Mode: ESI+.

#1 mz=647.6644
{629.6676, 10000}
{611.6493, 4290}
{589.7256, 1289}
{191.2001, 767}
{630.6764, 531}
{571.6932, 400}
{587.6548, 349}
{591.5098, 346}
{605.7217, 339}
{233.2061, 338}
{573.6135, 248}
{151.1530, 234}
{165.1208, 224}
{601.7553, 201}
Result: Reads as inorganic or metal-containing ion. Retention 68.7 min.

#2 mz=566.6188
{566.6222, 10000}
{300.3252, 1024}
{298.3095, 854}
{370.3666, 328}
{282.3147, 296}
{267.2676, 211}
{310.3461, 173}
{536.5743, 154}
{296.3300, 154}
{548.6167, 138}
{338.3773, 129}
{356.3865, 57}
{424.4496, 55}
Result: Ion formula probably C38H80NO+. A better scan would help confirm this. Retention 69.1 min.
Peak formulas, by exact mass: 267.2676: C18H35O+ | 282.3147: C19H40N+ | 296.3300: C20H42N+ | 298.3095: C19H40NO+ | 300.3252: C19H42NO+ | 310.3461: C21H44N+ | 338.3773: C23H48N+ | 356.3865: C23H50NO+ | 424.4496: C28H58NO+ | 536.5743: C36H74NO+ (C2H6 lost) | 566.6222: C38H80NO+ precursor

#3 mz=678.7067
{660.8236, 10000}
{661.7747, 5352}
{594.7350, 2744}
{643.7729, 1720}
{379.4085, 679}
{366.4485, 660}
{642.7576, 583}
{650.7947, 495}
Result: Reads as inorganic or metal-containing ion. Retention 68.9 min.

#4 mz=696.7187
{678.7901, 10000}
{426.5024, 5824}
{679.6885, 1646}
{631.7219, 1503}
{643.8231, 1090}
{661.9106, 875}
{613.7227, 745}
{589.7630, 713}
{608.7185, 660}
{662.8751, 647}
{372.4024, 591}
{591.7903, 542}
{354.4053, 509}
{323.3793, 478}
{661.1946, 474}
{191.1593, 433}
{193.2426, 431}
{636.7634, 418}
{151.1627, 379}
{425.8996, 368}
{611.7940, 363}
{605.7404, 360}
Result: Reads as inorganic or metal-containing ion. Retention 69.3 min.

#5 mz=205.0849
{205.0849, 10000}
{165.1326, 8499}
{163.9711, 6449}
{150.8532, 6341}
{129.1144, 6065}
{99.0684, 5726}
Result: Ion formula probably C12H13O3+. Retention 68.4 min.

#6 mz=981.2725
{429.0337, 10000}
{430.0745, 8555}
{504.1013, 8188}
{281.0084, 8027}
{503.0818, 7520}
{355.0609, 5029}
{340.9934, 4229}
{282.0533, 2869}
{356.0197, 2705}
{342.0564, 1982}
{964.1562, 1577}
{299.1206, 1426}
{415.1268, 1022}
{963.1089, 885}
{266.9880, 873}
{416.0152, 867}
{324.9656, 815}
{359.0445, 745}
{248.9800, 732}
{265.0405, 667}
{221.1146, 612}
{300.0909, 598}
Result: Reads as siloxane background ion. A better scan would help confirm this. Retention 68.4 min.

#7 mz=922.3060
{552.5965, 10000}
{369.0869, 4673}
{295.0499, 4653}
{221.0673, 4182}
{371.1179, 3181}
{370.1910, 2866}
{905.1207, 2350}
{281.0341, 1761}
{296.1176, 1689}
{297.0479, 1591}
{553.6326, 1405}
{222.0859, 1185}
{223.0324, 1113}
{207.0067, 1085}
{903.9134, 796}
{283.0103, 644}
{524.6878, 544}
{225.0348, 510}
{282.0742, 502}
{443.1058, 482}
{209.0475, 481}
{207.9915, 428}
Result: Reads as siloxane background ion. A better scan would help confirm this. Retention 68.4 min.

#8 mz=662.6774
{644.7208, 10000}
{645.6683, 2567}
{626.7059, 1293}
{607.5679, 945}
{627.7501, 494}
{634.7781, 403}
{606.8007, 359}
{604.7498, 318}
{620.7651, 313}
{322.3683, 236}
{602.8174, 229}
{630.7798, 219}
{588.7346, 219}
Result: Ion formula probably C44H88NO2+. Retention 68.6 min.

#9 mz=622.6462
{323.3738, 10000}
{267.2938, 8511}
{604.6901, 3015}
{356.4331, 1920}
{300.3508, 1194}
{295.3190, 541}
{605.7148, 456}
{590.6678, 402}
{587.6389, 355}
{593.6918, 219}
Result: Ion formula probably C41H84NO2+. A better scan would help confirm this. Some main peaks are unassigned, so the spectrum may be mixed. Retention 68.5 min.

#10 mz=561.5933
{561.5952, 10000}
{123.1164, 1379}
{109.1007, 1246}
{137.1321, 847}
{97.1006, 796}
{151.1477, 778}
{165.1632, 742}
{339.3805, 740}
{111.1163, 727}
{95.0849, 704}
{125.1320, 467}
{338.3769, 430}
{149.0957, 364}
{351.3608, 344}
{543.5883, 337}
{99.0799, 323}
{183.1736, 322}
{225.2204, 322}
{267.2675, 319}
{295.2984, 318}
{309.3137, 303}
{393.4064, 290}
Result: Ion formula probably C39H77O+. Retention 68.9 min.
Peak formulas, by exact mass: 95.0849: C7H11+ | 97.1006: C7H13+ | 99.0799: C6H11O+ | 109.1007: C8H13+ | 111.1163: C8H15+ | 123.1164: C9H15+ | 125.1320: C9H17+ | 137.1321: C10H17+ | 151.1477: C11H19+ | 165.1632: C12H21+ | 183.1736: C12H23O+ | 225.2204: C15H29O+ | 267.2675: C18H35O+ | 295.2984: C20H39O+ | 309.3137: C21H41O+ | 351.3608: C24H47O+ | 393.4064: C27H53O+ | 561.5952: C39H77O+ precursor
Structure candidates for C39H76O [M+H]+, most likely first: nonatriacont-30-en-2-one, CCCCCCCCC=CCCCCCCCCCCCCCCCCCCCCCCCCCCCC(C)=O (0.35) | not listed (0.65)

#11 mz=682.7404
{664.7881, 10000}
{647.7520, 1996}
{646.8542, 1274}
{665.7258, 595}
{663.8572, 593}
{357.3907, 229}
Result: Reads as inorganic or metal-containing ion. A better scan would help confirm this. Retention 69.4 min.

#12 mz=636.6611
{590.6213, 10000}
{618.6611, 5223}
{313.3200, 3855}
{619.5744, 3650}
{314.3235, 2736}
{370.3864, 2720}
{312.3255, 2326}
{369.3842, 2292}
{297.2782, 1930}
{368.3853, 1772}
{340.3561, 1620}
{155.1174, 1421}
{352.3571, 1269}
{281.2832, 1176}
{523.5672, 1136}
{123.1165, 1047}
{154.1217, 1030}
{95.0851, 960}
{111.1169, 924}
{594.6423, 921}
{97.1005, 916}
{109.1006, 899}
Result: Ion formula probably C42H86NO2+. A better scan would help confirm this. Retention 68.8 min.

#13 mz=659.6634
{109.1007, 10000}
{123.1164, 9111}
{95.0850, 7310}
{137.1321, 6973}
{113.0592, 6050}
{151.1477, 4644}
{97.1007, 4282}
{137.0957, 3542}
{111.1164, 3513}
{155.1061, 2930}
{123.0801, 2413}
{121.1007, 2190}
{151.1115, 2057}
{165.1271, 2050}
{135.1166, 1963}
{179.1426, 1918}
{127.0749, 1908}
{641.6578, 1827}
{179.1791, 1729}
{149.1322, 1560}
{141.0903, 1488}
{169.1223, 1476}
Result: Ion formula probably C45H87O2+. This ion alone may not settle the call. Retention 68.6 min.
Peak formulas, by exact mass: 95.0850: C7H11+ | 97.1007: C7H13+ | 109.1007: C8H13+ | 111.1164: C8H15+ | 113.0592: C6H9O2+ | 121.1007: C9H13+ | 123.0801: C8H11O+ | 123.1164: C9H15+ | 127.0749: C7H11O2+ | 135.1166: C10H15+ | 137.0957: C9H13O+ | 137.1321: C10H17+ | 141.0903: C8H13O2+ | 149.1322: C11H17+ | 151.1115: C10H15O+ | 151.1477: C11H19+ | 155.1061: C9H15O2+ | 165.1271: C11H17O+ | 169.1223: C10H17O2+ | 179.1426: C12H19O+ | 179.1791: C13H23+ | 641.6578: C45H85O+ (H2O lost)

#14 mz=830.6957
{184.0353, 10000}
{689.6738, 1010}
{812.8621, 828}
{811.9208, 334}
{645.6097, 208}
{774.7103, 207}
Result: Ion formula probably C48H97NO7P+. A better scan would help confirm this. Retention 68.3 min.
Peak formulas, by exact mass: 184.0353: C4H11NO5P+

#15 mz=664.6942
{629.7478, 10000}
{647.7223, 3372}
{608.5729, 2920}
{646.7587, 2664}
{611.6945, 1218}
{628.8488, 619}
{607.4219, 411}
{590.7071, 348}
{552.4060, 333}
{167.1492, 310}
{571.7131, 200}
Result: Composition C44H90NO2+; not identified further. A better scan would help confirm this. Some main peaks are unassigned, so the spectrum may be mixed. Retention 68.9 min.

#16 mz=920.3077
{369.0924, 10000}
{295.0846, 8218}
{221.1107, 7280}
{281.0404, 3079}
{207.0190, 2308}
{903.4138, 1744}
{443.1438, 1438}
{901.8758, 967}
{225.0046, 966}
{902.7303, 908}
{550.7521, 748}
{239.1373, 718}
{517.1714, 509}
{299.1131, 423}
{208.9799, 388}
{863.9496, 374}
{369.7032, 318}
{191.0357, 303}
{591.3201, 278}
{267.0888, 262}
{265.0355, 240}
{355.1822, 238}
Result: Reads as siloxane background ion. A better scan would help confirm this. Retention 68.4 min.

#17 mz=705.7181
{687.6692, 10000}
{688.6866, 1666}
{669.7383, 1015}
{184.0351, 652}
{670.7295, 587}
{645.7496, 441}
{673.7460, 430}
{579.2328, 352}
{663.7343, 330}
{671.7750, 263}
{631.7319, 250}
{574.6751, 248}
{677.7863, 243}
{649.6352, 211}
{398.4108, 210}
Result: Ion formula probably C46H93N2O2+. A better scan would help confirm this. Some main peaks are unassigned, so the spectrum may be mixed. Retention 69.1 min.

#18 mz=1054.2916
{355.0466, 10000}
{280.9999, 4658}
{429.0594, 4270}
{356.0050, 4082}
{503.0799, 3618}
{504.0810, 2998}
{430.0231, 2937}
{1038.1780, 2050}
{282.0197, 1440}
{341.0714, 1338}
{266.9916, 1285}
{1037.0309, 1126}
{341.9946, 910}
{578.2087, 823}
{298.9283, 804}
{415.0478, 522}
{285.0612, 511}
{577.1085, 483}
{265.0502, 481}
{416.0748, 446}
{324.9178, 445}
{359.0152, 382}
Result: Reads as siloxane background ion. A better scan would help confirm this. Retention 69.3 min.

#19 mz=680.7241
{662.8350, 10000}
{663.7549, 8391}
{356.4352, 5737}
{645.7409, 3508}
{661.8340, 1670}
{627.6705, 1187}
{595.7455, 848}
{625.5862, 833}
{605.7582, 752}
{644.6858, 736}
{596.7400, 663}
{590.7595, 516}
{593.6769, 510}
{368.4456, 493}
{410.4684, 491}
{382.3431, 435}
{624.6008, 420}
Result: Reads as inorganic or metal-containing ion. A better scan would help confirm this. Retention 69.2 min.

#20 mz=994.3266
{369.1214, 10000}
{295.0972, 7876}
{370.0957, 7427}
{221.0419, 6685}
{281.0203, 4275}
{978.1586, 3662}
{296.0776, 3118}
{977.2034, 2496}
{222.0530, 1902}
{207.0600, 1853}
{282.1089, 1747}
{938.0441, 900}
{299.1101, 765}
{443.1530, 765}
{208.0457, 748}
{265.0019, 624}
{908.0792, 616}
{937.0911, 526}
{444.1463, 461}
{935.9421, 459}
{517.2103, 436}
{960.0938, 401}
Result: Reads as siloxane background ion. A better scan would help confirm this. Retention 69.2 min.

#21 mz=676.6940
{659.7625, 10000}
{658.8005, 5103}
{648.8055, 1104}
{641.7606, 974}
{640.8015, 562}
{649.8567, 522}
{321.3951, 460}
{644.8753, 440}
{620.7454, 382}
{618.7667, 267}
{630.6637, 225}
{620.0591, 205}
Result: Ion formula probably C45H90NO2+. A better scan would help confirm this. Some main peaks are unassigned, so the spectrum may be mixed. Retention 68.8 min.

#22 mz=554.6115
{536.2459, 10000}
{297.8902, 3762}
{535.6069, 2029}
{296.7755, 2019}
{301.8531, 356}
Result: Reads as inorganic or metal-containing ion. Retention 68.5 min.

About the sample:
Species: Homo sapiens
MS platform: LTQ Orbitrap Velos
Extract: MPLEx chloroform phase (lipids)
Time: 36 h
Method: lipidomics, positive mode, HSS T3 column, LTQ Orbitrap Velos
Treatment: mock infection
Material: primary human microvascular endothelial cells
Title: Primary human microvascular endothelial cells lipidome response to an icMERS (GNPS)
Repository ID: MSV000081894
